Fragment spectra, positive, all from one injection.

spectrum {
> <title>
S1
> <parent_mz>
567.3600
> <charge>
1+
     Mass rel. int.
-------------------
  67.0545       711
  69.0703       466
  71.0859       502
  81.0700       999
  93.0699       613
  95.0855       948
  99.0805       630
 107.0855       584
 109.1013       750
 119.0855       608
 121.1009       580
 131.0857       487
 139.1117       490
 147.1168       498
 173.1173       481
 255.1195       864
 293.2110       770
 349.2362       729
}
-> By mass alone: 147.1168 C11H15+, 131.0857 C10H11+, 119.0855 C9H11+, 109.1013 C8H13+, 107.0855 C8H11+, 95.0855 C7H11+, 93.0699 C7H9+, 81.0700 C6H9+, 71.0859 C5H11+, 69.0703 C5H9+, 67.0545 C5H7+. Elutes at 295 s.

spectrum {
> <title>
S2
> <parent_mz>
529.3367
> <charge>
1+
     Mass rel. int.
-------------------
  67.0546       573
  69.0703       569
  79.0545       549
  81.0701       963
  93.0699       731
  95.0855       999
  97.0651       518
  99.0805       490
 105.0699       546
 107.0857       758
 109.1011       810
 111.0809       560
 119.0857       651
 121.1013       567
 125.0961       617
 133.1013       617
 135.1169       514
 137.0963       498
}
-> By mass alone: 135.1169 C10H15+, 119.0857 C9H11+, 109.1011 C8H13+, 107.0857 C8H11+, 105.0699 C8H9+, 95.0855 C7H11+, 93.0699 C7H9+, 81.0701 C6H9+, 79.0545 C6H7+, 69.0703 C5H9+, 67.0546 C5H7+. Elutes at 259 s.

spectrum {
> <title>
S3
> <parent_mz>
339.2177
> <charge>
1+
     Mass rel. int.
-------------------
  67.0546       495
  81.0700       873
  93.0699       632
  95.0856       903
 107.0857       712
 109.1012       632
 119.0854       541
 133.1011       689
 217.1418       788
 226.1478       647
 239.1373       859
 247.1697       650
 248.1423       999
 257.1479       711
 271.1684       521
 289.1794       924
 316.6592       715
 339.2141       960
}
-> Tentative composition C19H31O5+. Elutes at 257 s.
Peak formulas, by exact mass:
  67.0546 C5H7+
  81.0700 C6H9+
  93.0699 C7H9+
  95.0856 C7H11+
  107.0857 C8H11+
  109.1012 C8H13+
  119.0854 C9H11+
  217.1418 C11H21O4+ loss of C8H10O
  247.1697 C16H23O2+ loss of C3H8O3
  271.1684 C18H23O2+ loss of CH8O3
  289.1794 C18H25O3+ loss of CH6O2
  339.2141 C19H31O5+ (precursor)

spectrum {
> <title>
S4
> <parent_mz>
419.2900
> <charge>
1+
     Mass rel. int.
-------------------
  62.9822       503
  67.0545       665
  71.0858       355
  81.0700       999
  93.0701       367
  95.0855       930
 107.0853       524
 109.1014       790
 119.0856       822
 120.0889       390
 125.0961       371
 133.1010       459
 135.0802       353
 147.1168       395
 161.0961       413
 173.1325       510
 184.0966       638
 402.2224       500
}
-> Tentative composition C27H40NaO2+. This ion alone may not settle the call. Elutes at 289 s.
Peak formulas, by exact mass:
  67.0545 C5H7+
  71.0858 C5H11+
  81.0700 C6H9+
  93.0701 C7H9+
  95.0855 C7H11+
  107.0853 C8H11+
  109.1014 C8H13+
  119.0856 C9H11+
  125.0961 C8H13O+
  135.0802 C9H11O+
  147.1168 C11H15+
  161.0961 C11H13O+
  173.1325 C13H17+

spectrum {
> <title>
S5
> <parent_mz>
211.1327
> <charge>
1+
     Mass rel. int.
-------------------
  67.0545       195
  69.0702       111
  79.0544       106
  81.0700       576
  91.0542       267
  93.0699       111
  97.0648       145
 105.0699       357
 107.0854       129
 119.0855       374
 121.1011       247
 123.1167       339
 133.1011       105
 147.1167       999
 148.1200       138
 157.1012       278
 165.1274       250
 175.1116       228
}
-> A weak lead: FA 12:2;O2, C12H20O4, [M+H-H2O]+. Elutes at 261 s.
Peak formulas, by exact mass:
  67.0545 C5H7+ loss of C7H12O3
  69.0702 C5H9+ loss of C7H10O3
  79.0544 C6H7+ loss of C6H12O3
  81.0700 C6H9+ loss of C6H10O3
  91.0542 C7H7+ loss of C5H12O3
  93.0699 C7H9+ loss of C5H10O3
  97.0648 C6H9O+ loss of C6H10O2
  105.0699 C8H9+ loss of C4H10O3
  107.0854 C8H11+ loss of C4H8O3
  119.0855 C9H11+ loss of C3H8O3
  123.1167 C9H15+ loss of C3H4O3
  147.1167 C11H15+ loss of CH2O2 + H2O
  157.1012 C12H13+ loss of 3 H2O
  165.1274 C11H17O+ loss of CH2O2
  175.1116 C12H15O+ loss of 2 H2O

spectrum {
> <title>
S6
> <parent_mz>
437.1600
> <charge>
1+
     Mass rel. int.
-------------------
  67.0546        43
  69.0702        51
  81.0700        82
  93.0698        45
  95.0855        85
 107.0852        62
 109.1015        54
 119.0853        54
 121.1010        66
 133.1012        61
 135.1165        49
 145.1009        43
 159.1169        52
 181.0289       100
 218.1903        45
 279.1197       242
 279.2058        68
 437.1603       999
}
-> By mass alone: 159.1169 C12H15+, 145.1009 C11H13+, 135.1165 C10H15+, 119.0853 C9H11+, 109.1015 C8H13+, 107.0852 C8H11+, 95.0855 C7H11+, 93.0698 C7H9+, 81.0700 C6H9+, 69.0702 C5H9+, 67.0546 C5H7+. Tentative formulas, best first: C17H29N2O9S+ 0.11. Elutes at 265 s.

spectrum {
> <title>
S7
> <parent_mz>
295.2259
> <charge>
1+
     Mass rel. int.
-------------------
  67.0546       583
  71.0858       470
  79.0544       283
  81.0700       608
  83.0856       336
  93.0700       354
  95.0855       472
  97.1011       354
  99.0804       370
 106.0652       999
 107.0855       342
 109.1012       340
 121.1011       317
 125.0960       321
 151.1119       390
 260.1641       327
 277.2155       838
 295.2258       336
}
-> Ion formula C18H31O3+; adduct and structure open. Elutes at 298 s.
Peak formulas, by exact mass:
  67.0546 C5H7+
  71.0858 C5H11+
  79.0544 C6H7+
  81.0700 C6H9+
  83.0856 C6H11+
  93.0700 C7H9+
  95.0855 C7H11+
  97.1011 C7H13+ loss of C11H18O3
  99.0804 C6H11O+ loss of C12H20O2
  107.0855 C8H11+ loss of C10H20O3
  109.1012 C8H13+ loss of C10H18O3
  125.0960 C8H13O+ loss of C10H18O2
  151.1119 C10H15O+ loss of C8H16O2
  277.2155 C18H29O2+ loss of H2O
  295.2258 C18H31O3+ (precursor)

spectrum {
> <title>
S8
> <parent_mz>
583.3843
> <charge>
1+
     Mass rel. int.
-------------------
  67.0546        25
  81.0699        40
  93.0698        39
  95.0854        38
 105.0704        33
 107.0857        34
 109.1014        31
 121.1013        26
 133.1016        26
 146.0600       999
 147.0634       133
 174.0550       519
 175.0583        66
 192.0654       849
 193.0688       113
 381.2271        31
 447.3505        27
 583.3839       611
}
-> Ion formula C30H56NaO9+; adduct and structure open. This ion alone may not settle the call. Some main peaks are unassigned, so the spectrum may be mixed. Elutes at 286 s.

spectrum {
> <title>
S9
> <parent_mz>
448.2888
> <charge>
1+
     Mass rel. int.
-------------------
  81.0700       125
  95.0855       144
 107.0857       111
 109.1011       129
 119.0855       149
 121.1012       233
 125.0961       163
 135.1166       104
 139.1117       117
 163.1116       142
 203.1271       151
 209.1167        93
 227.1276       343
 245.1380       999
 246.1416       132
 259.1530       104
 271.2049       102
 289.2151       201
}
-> By mass alone: 135.1166 C10H15+, 119.0855 C9H11+, 109.1011 C8H13+, 107.0857 C8H11+, 95.0855 C7H11+, 81.0700 C6H9+. Tentative formulas, best first: C22H42NO8+ 0.36. Elutes at 291 s.

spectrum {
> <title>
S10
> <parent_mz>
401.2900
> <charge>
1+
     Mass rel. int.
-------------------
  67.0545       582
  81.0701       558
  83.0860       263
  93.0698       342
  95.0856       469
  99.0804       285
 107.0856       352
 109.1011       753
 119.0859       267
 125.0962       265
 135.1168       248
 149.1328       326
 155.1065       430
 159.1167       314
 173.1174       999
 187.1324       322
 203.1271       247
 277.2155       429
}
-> Tentative composition C22H41O6+. Elutes at 257 s.
Peak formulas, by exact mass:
  67.0545 C5H7+
  81.0701 C6H9+
  83.0860 C6H11+
  93.0698 C7H9+
  95.0856 C7H11+
  99.0804 C6H11O+
  107.0856 C8H11+
  109.1011 C8H13+
  119.0859 C9H11+
  125.0962 C8H13O+
  135.1168 C10H15+
  149.1328 C11H17+
  155.1065 C9H15O2+
  159.1167 C12H15+
  173.1174 C9H17O3+
  187.1324 C10H19O3+
  203.1271 C10H19O4+ loss of C12H22O2

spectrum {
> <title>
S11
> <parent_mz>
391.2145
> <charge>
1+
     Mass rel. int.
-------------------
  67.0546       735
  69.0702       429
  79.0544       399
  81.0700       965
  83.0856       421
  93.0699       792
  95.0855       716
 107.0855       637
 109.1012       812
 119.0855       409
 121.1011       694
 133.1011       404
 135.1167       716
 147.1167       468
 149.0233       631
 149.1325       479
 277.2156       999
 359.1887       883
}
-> Precursor loses CH4O to 359.1887. By mass alone: 149.1325 C11H17+, 147.1167 C11H15+, 135.1167 C10H15+, 119.0855 C9H11+, 109.1012 C8H13+, 107.0855 C8H11+, 95.0855 C7H11+, 93.0699 C7H9+, 83.0856 C6H11+, 81.0700 C6H9+, 79.0544 C6H7+, 69.0702 C5H9+, 67.0546 C5H7+. Tentative formulas, best first: C21H32N2O3P+ 0.16; C22H32ClN2O2+ 0.10. Elutes at 270 s.

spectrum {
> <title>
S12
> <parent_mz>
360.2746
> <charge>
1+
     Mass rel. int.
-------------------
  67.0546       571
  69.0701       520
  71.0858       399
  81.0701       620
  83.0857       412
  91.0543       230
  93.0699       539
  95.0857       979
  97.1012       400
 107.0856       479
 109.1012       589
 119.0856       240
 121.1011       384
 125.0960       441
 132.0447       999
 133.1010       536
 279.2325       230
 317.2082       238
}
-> Tentative composition C19H38NO5+. Elutes at 284 s.
Peak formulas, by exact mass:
  67.0546 C5H7+
  69.0701 C5H9+
  71.0858 C5H11+
  81.0701 C6H9+
  83.0857 C6H11+
  91.0543 C7H7+
  93.0699 C7H9+
  95.0857 C7H11+
  97.1012 C7H13+
  107.0856 C8H11+
  109.1012 C8H13+
  119.0856 C9H11+
  125.0960 C8H13O+
  279.2325 C18H31O2+ loss of CH7NO3

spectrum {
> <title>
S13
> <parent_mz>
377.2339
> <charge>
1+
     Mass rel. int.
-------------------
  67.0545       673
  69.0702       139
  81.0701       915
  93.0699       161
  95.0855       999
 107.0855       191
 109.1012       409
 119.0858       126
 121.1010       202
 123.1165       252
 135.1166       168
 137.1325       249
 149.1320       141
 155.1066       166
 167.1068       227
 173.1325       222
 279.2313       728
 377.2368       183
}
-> Tentative composition C22H33O5+. Elutes at 260 s.
Peak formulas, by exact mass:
  67.0545 C5H7+
  69.0702 C5H9+
  81.0701 C6H9+
  93.0699 C7H9+
  95.0855 C7H11+
  107.0855 C8H11+
  109.1012 C8H13+
  119.0858 C9H11+
  123.1165 C9H15+
  135.1166 C10H15+
  137.1325 C10H17+
  149.1320 C11H17+
  155.1066 C9H15O2+
  167.1068 C10H15O2+
  173.1325 C13H17+
  279.2313 C18H31O2+ loss of C4H2O3
  377.2368 C22H33O5+ (precursor)

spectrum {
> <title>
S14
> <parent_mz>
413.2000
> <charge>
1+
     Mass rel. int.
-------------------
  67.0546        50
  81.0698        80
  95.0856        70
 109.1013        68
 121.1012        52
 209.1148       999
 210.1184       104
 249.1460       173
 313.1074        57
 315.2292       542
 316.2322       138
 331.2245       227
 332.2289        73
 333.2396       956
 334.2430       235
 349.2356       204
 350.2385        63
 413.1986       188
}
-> Likely formula C19H34O6S ([M+Na]+, ion C19H34NaO6S+). Elutes at 270 s.
Peak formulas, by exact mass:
  67.0546 C5H7+
  81.0698 C6H9+
  95.0856 C7H11+
  109.1013 C8H13+
  209.1148 C10H18NaO3+
  249.1460 C13H22NaO3+ loss of C6H12O3S
  313.1074 C13H22NaO5S+ loss of C6H12O
  315.2292 C19H32NaO2+ loss of H2O4S
  331.2245 C19H32NaO3+ loss of H2O3S
  333.2396 C19H34NaO3+ loss of SO3
  349.2356 C19H34NaO4+ loss of O2S
  413.1986 C19H34NaO6S+ (precursor)

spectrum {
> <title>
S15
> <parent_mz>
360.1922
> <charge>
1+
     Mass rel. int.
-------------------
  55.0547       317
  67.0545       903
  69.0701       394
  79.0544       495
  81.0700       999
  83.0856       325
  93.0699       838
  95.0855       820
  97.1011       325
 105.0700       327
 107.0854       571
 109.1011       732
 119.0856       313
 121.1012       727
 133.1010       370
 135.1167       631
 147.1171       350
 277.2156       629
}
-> By mass alone: 147.1171 C11H15+, 135.1167 C10H15+, 119.0856 C9H11+, 109.1011 C8H13+, 107.0854 C8H11+, 105.0700 C8H9+, 97.1011 C7H13+, 95.0855 C7H11+, 93.0699 C7H9+, 83.0856 C6H11+, 81.0700 C6H9+, 79.0544 C6H7+, 69.0701 C5H9+, 67.0545 C5H7+, 55.0547 C4H7+. Tentative formulas, best first: C19H26N3O4+ 0.41. Elutes at 273 s.

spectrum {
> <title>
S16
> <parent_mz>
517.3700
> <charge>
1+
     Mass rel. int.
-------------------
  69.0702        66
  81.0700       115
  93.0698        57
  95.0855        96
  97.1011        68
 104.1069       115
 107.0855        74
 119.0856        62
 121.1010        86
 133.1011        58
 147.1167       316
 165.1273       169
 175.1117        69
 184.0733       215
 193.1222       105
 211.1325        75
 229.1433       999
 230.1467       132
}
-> By mass alone: 147.1167 C11H15+, 119.0856 C9H11+, 107.0855 C8H11+, 104.1069 C5H14NO+, 97.1011 C7H13+, 95.0855 C7H11+, 93.0698 C7H9+, 81.0700 C6H9+, 69.0702 C5H9+. Elutes at 294 s.

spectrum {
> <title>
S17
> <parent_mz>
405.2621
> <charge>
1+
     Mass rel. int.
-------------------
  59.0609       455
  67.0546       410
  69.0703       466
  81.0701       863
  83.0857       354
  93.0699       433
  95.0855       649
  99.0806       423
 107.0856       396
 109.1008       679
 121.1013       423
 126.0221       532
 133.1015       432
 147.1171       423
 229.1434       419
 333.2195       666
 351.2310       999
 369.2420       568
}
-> Likely formula C24H36O5 ([M+H]+, ion C24H37O5+). Elutes at 284 s.
Peak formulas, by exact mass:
  67.0546 C5H7+
  69.0703 C5H9+
  81.0701 C6H9+
  83.0857 C6H11+
  93.0699 C7H9+
  95.0855 C7H11+
  99.0806 C6H11O+
  107.0856 C8H11+
  109.1008 C8H13+
  147.1171 C11H15+
  229.1434 C12H21O4+ loss of C12H16O
  333.2195 C24H29O+ loss of H8O4
  351.2310 C24H31O2+ loss of 3 H2O
  369.2420 C24H33O3+ loss of 2 H2O

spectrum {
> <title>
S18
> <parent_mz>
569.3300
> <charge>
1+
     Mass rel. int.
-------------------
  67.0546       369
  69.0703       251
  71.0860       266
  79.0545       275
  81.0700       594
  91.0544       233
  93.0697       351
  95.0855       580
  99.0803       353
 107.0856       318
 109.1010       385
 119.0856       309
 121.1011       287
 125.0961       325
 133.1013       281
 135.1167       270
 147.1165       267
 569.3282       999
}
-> Tentative composition C28H50NaO10+. This spectrum alone may not be enough to confirm it. Elutes at 287 s.
Peak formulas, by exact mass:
  67.0546 C5H7+
  69.0703 C5H9+
  71.0860 C5H11+
  79.0545 C6H7+
  81.0700 C6H9+
  91.0544 C7H7+
  93.0697 C7H9+
  95.0855 C7H11+
  99.0803 C6H11O+
  107.0856 C8H11+
  109.1010 C8H13+
  119.0856 C9H11+
  125.0961 C8H13O+
  135.1167 C10H15+
  147.1165 C11H15+
  569.3282 C28H50NaO10+ (precursor)

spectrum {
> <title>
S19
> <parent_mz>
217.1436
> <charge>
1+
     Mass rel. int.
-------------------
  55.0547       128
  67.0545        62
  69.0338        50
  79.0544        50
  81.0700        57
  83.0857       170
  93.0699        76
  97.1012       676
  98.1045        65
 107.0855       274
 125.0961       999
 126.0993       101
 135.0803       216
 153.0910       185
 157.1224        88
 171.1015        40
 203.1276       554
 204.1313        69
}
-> [M+H]+ of C11H20O4, probably Dimethyl azelate, COC(=O)CCCCCCCC(=O)OC. Class: Fatty Acyls. Elutes at 272 s.
Peak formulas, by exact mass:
  55.0547 C4H7+ loss of C7H14O4
  67.0545 C5H7+ loss of C6H14O4
  69.0338 C4H5O+ loss of C7H16O3
  79.0544 C6H7+ loss of C5H14O4
  81.0700 C6H9+ loss of C5H12O4
  83.0857 C6H11+ loss of C5H10O4
  93.0699 C7H9+ loss of C4H12O4
  97.1012 C7H13+ loss of C4H8O4
  107.0855 C8H11+ loss of C3H10O4
  125.0961 C8H13O+ loss of C3H8O3
  135.0803 C9H11O+ loss of C2H10O3
  153.0910 C9H13O2+ loss of C2H8O2
  157.1224 C9H17O2+ (piece *CCCCCCCC(=O)OC)
  203.1276 C10H19O4+ loss of CH2
Candidates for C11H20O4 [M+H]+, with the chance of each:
  Dimethyl azelate, COC(=O)CCCCCCCC(=O)OC: 71%
  10-Methoxy-10-oxodecanoic acid, COC(=O)CCCCCCCCC(=O)O: 4%
  not listed: 25%

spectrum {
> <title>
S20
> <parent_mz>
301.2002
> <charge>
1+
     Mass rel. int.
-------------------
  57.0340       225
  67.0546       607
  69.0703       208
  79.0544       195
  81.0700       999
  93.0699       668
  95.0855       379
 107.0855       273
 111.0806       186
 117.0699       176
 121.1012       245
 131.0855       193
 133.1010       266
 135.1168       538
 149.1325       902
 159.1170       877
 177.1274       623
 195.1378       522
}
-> Tentative composition C16H29O5+. Elutes at 257 s.
Peak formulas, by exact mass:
  57.0340 C3H5O+
  67.0546 C5H7+
  69.0703 C5H9+
  79.0544 C6H7+
  81.0700 C6H9+
  93.0699 C7H9+
  95.0855 C7H11+
  107.0855 C8H11+ loss of C8H18O5
  111.0806 C7H11O+ loss of C9H18O4
  117.0699 C9H9+ loss of C7H20O5
  131.0855 C10H11+ loss of C6H18O5
  135.1168 C10H15+ loss of C6H14O5
  149.1325 C11H17+ loss of C5H12O5
  159.1170 C12H15+ loss of C4H14O5
  195.1378 C12H19O2+ loss of C4H10O3

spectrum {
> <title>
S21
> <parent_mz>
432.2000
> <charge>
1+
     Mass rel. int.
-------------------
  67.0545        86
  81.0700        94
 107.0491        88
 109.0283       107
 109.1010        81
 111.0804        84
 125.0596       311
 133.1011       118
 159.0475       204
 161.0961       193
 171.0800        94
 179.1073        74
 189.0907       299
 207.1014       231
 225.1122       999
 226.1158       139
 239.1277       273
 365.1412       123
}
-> By mass alone: 109.1010 C8H13+, 81.0700 C6H9+, 67.0545 C5H7+. Tentative formulas, best first: C23H30NO7+ 0.46. Elutes at 265 s.

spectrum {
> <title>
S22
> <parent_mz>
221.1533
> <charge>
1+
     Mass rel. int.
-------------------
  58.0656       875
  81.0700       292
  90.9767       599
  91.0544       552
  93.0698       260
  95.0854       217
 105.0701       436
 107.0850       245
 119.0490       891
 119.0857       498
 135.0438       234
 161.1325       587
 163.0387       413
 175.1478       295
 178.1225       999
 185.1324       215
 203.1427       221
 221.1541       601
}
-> Ion formula C14H21O2+; adduct and structure open. Elutes at 261 s.
Peak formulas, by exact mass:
  81.0700 C6H9+ loss of C8H12O2
  91.0544 C7H7+ loss of C7H14O2
  93.0698 C7H9+ loss of C7H12O2
  95.0854 C7H11+ loss of C7H10O2
  105.0701 C8H9+ loss of C6H12O2
  107.0850 C8H11+ loss of C6H10O2
  119.0490 C8H7O+ loss of C6H14O
  119.0857 C9H11+ loss of C5H10O2
  135.0438 C8H7O2+ loss of C6H14
  161.1325 C12H17+ loss of C2H4O2
  175.1478 C13H19+ loss of CH2O2
  185.1324 C14H17+ loss of 2 H2O
  203.1427 C14H19O+ loss of H2O
  221.1541 C14H21O2+ (precursor)

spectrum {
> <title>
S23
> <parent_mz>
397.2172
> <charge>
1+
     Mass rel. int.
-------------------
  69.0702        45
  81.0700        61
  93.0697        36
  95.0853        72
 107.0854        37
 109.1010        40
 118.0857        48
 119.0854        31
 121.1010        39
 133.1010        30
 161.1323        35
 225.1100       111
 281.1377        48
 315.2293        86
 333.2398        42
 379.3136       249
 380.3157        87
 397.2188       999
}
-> By mass alone: 161.1323 C12H17+, 119.0854 C9H11+, 118.0857 C5H12NO2+, 109.1010 C8H13+, 107.0854 C8H11+, 95.0853 C7H11+, 93.0697 C7H9+, 81.0700 C6H9+, 69.0702 C5H9+. Elutes at 295 s.

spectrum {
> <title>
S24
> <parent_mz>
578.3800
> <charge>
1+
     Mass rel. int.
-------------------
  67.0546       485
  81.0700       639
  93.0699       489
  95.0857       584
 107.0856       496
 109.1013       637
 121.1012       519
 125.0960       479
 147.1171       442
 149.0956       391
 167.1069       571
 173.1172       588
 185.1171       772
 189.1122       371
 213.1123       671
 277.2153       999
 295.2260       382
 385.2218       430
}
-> By mass alone: 147.1171 C11H15+, 109.1013 C8H13+, 107.0856 C8H11+, 95.0857 C7H11+, 93.0699 C7H9+, 81.0700 C6H9+, 67.0546 C5H7+. Tentative formulas, best first: C29H57NO8P+ 0.31; C31H52N3O7+ 0.10. Elutes at 254 s.

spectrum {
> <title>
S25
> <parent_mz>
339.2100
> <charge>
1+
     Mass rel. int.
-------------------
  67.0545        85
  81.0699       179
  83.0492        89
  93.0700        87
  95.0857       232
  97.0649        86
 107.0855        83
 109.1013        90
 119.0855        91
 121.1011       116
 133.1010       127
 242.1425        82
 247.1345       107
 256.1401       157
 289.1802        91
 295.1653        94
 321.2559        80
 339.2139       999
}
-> By mass alone: 119.0855 C9H11+, 109.1013 C8H13+, 107.0855 C8H11+, 95.0857 C7H11+, 93.0700 C7H9+, 81.0699 C6H9+, 67.0545 C5H7+. Elutes at 273 s.

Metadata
Sample origin: Mus musculus
Mass spectrometer: Q Exactive
Study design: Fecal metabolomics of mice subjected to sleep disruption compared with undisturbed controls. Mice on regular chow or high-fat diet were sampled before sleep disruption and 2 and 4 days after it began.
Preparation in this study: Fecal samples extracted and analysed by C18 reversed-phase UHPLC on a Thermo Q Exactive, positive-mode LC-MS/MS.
Strain: C57BL/6N
Treatment: control (no sleep disruption)
Method: C18 RP UHPLC, Q Exactive, positive mode
Material: feces
Latitude and longitude as deposited: 42.06 N, 87.67 W
Time: before sleep disruption
Medium: regular chow diet
Dataset: ONR MouseStudy
